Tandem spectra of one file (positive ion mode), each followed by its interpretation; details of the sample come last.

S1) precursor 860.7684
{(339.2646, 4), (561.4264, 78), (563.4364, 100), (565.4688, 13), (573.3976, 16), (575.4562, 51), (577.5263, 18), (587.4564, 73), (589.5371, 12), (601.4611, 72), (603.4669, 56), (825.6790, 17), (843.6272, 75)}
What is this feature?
Best ion formula, uncertain: C54H102NO6+. Much of the strong signal is not assigned to this ion. Retention 1652 s.

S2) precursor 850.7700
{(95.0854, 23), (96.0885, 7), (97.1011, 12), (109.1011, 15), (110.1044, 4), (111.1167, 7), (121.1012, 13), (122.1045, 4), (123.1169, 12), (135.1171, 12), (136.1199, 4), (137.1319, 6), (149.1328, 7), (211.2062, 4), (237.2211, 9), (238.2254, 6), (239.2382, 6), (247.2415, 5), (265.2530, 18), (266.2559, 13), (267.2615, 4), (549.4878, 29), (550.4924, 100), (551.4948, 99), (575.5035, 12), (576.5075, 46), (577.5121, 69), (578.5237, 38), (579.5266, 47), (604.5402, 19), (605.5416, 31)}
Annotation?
Small ions: 149.1328 C11H17+, 137.1319 C10H17+, 135.1171 C10H15+, 123.1169 C9H15+, 121.1012 C9H13+, 111.1167 C8H15+, 109.1011 C8H13+, 97.1011 C7H13+, 95.0854 C7H11+. Retention 1653 s.

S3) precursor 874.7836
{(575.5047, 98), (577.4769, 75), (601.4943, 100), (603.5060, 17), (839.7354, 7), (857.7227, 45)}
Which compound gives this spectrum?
Best ion formula, uncertain: C55H104NO6+. Much of the strong signal is not assigned to this ion. Retention 1655 s.

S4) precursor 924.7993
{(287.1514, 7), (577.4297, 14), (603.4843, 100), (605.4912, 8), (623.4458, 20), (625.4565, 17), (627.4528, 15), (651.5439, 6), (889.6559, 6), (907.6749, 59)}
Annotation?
Best ion formula, uncertain: C59H106NO6+. Retention 1655 s.

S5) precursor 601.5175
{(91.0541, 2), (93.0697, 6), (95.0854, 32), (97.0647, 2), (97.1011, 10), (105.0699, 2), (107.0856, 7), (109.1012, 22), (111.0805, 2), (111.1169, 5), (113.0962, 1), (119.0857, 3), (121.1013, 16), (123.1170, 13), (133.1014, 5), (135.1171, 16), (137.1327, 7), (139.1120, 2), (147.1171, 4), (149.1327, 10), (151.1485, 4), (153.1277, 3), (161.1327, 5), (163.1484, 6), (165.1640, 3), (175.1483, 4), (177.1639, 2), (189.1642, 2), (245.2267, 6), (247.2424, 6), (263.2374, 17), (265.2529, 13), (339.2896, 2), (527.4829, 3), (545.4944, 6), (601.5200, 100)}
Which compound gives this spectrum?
Best ion formula, uncertain: C39H69O4+. Retention 1657 s.
Peaks:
- 601.5200 C39H69O4+ precursor
- 545.4944 C36H65O3+ (loss of C3H4O)
- 527.4829 C36H63O2+ (loss of C3H6O2)
- 339.2896 C21H39O3+
- 265.2529 C18H33O+
- 263.2374 C18H31O+
- 247.2424 C18H31+
- 245.2267 C18H29+
- 189.1642 C14H21+
- 177.1639 C13H21+
- 175.1483 C13H19+
- 165.1640 C12H21+
- 163.1484 C12H19+
- 161.1327 C12H17+
- 153.1277 C10H17O+
- 151.1485 C11H19+
- 149.1327 C11H17+
- 147.1171 C11H15+
- 139.1120 C9H15O+
- 137.1327 C10H17+
- 135.1171 C10H15+
- 133.1014 C10H13+
- 123.1170 C9H15+
- 121.1013 C9H13+
- 119.0857 C9H11+
- 113.0962 C7H13O+
- 111.1169 C8H15+
- 111.0805 C7H11O+
- 109.1012 C8H13+
- 107.0856 C8H11+
- 105.0699 C8H9+
- 97.1011 C7H13+
- 97.0647 C6H9O+
- 95.0854 C7H11+
- 93.0697 C7H9+
- 91.0541 C7H7+

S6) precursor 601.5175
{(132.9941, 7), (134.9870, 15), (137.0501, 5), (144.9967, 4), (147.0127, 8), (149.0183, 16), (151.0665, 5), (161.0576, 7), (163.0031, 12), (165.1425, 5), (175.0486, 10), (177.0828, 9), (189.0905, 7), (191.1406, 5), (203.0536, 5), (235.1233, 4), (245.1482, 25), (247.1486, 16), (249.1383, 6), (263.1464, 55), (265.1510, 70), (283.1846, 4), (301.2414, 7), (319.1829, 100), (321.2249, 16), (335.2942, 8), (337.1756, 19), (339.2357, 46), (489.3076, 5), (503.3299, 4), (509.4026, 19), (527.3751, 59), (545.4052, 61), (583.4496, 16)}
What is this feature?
Best ion formula, uncertain: C39H69O4+. A better scan would help confirm this. Much of the strong signal is not assigned to this ion. Retention 1657 s.

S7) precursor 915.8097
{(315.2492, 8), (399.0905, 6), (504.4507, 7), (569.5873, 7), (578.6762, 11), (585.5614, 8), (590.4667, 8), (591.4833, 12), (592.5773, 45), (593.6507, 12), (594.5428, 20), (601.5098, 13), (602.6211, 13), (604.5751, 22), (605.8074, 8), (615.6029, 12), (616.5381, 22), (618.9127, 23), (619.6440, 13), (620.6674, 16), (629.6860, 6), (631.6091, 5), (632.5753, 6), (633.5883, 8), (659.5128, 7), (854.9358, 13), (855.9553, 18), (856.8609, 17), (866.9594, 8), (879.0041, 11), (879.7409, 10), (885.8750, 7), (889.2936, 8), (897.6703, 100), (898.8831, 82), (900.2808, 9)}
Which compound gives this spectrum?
Best ion formula, uncertain: C57H107N2O6+. Another ion of the same compound would help confirm this. Retention 1658 s.

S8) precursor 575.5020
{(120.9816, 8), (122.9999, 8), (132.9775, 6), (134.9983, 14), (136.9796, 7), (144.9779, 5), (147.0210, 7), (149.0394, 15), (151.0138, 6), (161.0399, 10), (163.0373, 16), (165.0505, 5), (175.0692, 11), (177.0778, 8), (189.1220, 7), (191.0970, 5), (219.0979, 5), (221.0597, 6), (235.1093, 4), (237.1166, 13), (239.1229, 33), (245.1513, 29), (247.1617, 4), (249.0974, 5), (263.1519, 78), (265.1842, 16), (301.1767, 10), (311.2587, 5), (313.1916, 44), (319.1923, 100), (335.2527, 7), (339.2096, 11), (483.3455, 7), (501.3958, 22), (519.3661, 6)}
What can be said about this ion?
Ion formula C37H67O4+; adduct and structure open. A better scan would help confirm this. Much of the strong signal is not assigned to this ion. Retention 1658 s.

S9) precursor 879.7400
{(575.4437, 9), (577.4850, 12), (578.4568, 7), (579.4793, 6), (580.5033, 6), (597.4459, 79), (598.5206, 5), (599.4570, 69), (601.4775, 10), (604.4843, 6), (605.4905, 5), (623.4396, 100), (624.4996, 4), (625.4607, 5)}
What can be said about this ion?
Ion formula C55H100NaO6+; adduct and structure open. A better scan would help confirm this. Retention 1658 s.

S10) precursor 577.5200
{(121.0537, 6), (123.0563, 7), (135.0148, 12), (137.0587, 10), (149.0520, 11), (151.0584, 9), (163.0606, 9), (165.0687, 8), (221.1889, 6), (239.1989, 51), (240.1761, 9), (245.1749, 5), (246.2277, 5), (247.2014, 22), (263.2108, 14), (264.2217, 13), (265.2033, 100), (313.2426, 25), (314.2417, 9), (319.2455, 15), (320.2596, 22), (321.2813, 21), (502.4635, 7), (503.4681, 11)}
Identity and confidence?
Ion formula C37H69O4+; adduct and structure open. A better scan would help confirm this. Much of the strong signal is not assigned to this ion. Retention 1659 s.

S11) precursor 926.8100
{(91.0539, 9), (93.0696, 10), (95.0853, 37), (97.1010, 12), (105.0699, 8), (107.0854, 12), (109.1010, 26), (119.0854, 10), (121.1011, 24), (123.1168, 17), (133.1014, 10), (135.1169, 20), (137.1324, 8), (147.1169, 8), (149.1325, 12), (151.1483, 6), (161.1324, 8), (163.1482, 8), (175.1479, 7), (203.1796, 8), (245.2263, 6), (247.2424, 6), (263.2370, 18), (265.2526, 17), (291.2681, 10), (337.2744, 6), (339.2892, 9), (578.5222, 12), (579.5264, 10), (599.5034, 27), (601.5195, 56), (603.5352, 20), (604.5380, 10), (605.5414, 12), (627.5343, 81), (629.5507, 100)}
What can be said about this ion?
Best ion formula, uncertain: C59H106NO6+. Retention 1660 s.

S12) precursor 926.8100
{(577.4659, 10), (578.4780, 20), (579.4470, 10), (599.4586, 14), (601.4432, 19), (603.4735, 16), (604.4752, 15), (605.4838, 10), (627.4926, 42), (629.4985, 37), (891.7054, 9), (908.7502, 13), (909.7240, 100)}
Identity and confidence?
Ion formula C59H108NO6+; adduct and structure open. A better scan would help confirm this. Retention 1660 s.

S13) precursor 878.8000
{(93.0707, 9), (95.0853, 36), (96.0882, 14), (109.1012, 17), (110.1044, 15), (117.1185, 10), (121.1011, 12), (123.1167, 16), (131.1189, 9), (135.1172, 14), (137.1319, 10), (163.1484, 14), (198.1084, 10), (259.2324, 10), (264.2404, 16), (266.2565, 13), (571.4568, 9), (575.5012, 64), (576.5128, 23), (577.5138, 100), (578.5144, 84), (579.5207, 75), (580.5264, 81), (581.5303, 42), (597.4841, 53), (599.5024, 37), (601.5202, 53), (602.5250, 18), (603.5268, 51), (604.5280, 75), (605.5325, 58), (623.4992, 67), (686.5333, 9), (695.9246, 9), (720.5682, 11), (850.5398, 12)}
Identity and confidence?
Small ions: 163.1484 C12H19+, 137.1319 C10H17+, 135.1172 C10H15+, 123.1167 C9H15+, 121.1011 C9H13+, 109.1012 C8H13+, 95.0853 C7H11+. Retention 1660 s.

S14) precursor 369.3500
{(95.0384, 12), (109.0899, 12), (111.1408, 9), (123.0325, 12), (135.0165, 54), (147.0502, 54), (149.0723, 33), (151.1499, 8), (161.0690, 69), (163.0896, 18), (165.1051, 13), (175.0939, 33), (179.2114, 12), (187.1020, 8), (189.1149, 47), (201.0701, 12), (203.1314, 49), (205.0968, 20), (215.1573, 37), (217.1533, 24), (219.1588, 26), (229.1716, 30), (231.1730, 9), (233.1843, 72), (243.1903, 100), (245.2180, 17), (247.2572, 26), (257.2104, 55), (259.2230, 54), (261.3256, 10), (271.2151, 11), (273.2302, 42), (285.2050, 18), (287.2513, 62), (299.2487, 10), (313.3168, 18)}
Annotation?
Best ion formula, uncertain: C27H45+. A better scan would help confirm this. Much of the strong signal is not assigned to this ion. Retention 1664 s.

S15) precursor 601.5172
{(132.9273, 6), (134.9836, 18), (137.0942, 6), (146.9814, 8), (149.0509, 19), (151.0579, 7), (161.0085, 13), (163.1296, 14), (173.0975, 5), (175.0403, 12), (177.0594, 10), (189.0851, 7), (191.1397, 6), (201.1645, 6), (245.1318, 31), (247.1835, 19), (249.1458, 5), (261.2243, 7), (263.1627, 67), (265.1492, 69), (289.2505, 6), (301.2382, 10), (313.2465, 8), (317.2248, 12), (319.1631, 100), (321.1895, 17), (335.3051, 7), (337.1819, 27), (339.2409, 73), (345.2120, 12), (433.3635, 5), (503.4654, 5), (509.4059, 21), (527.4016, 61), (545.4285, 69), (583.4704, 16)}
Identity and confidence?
Best ion formula, uncertain: C39H69O4+. A better scan would help confirm this. Much of the strong signal is not assigned to this ion. Retention 1666 s.

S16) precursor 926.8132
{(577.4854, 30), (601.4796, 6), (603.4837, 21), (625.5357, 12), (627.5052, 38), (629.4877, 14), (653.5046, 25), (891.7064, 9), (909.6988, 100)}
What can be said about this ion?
Best ion formula, uncertain: C59H108NO6+. A better scan would help confirm this. Much of the strong signal is not assigned to this ion. Retention 1668 s.

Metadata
Sample origin: Homo sapiens
MS platform: LTQ Velos ETD
Preparation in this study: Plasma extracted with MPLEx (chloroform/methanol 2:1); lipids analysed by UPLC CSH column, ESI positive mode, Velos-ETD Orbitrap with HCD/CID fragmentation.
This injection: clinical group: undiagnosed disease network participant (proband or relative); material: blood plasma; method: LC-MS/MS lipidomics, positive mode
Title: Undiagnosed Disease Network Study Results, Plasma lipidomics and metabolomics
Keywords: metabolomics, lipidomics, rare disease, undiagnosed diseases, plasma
